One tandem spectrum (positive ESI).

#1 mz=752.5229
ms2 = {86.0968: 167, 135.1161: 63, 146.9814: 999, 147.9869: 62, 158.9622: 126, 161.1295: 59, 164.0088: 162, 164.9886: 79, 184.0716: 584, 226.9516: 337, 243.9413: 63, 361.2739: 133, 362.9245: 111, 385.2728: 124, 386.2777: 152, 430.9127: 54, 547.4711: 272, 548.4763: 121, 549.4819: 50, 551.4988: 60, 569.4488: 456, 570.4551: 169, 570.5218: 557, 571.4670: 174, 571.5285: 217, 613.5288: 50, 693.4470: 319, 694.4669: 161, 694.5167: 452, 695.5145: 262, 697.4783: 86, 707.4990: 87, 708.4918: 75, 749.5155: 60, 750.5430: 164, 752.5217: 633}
Neutral losses: C3H9N to 693.4470. Ion C40H76NNaO8P+, likely [M+Na]+ of C40H76NO8P; structure open. A better scan would help confirm this. Observed at 12.2 min.

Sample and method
Organism: Mus musculus
Acquired on: impact
Preparation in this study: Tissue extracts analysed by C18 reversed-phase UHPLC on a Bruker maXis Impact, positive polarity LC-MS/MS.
Treatment: Candida colonization
Method: C18 RP-UHPLC positive maXis Impact
Material: vagina
Accession: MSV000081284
